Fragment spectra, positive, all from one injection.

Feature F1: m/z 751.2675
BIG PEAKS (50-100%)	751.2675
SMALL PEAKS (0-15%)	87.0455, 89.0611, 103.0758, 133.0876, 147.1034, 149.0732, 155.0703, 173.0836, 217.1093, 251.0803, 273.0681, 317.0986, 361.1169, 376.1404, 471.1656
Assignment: Low-mass fragments fit 89.0611 C4H9O2+, 87.0455 C4H7O2+. Retention time: 4.8 min.

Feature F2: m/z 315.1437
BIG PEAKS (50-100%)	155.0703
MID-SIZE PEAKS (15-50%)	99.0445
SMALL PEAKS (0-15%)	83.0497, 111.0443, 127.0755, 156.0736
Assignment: Ranked ion formulas (unconfirmed): C15H23O7+, score 0.61. The first would be C15H22O7 as [M+H]+. Under C15H23O7+: main product ions: 127.0755 C7H11O2+, 111.0443 C6H7O2+, 99.0445 C5H7O2+, 83.0497 C5H7O+. Retention time: 4.8 min.

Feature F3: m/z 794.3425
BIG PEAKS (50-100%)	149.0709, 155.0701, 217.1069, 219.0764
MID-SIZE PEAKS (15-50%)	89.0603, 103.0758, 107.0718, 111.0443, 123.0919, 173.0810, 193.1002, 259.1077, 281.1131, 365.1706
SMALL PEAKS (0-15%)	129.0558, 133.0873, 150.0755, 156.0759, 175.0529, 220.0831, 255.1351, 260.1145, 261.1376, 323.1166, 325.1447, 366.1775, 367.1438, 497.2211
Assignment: Low-mass fragments fit 123.0919 C7H11N2+, 89.0603 C4H9O2+. Retention time: 4.8 min.

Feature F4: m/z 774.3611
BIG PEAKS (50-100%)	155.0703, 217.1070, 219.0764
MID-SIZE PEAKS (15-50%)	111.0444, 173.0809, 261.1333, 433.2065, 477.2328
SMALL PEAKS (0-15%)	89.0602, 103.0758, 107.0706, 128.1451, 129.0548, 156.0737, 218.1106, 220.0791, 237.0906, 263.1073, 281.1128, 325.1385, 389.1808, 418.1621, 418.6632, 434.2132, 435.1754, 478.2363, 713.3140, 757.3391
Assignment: Low-mass fragments fit 107.0706 C4H11O3+, 89.0602 C4H9O2+. Retention time: 4.8 min.

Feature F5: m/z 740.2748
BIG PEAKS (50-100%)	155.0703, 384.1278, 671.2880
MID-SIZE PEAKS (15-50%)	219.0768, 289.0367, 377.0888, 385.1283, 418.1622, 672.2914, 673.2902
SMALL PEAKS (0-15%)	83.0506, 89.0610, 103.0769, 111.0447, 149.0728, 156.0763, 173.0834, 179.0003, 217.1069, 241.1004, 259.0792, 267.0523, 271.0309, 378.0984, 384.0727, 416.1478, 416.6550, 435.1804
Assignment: Low-mass fragments fit 89.0610 C4H9O2+, 83.0506 C5H7O+. Retention time: 4.9 min.

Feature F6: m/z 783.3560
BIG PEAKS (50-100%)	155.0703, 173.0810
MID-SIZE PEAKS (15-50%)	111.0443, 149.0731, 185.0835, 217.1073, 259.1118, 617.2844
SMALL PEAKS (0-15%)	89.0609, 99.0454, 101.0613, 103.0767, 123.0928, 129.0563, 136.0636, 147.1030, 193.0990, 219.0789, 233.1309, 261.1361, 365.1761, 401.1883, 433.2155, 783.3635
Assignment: Low-mass fragments fit 103.0767 C5H11O2+, 89.0609 C4H9O2+. Retention time: 4.9 min.

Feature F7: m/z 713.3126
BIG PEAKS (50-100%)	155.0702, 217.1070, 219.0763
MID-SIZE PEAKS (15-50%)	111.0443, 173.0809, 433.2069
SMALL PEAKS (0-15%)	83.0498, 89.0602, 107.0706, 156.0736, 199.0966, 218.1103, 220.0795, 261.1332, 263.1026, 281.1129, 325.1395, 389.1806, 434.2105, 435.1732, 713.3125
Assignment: Low-mass fragments fit 107.0706 C4H11O3+, 89.0602 C4H9O2+. Retention time: 4.9 min.

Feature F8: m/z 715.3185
BIG PEAKS (50-100%)	715.3142 [C32H52NaO16+ (precursor)]
MID-SIZE PEAKS (15-50%)	155.0702
SMALL PEAKS (0-15%)	83.0497 [C5H7O+], 89.0604 [C4H9O2+], 107.0718 [C4H11O3+], 111.0442 [C6H7O2+], 112.0490, 127.0769 [C7H11O2+], 129.0560 [C6H9O3+], 156.0735, 157.0754, 173.0832, 174.0842, 217.1068, 218.1104, 219.0763, 219.1152, 220.0798, 261.1331, 262.1369, 281.1139 [C16H18NaO3+], 282.1213, 302.0503, 325.1441, 433.2050, 434.2104, 435.2207, 436.1878
Assignment: Likely formula C32H52O16 ([M+Na]+, ion C32H52NaO16+). Another ion of the same compound would help confirm this. Retention time: 4.9 min.

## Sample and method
Organism or sample type: Homo sapiens
Mass spectrometer: Q Exactive
Preparation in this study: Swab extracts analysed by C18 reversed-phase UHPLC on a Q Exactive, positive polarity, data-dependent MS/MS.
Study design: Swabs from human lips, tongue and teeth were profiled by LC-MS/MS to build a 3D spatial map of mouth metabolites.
Method: C18 RP-UHPLC, Q Exactive, positive mode
Material: mouth swab
Title: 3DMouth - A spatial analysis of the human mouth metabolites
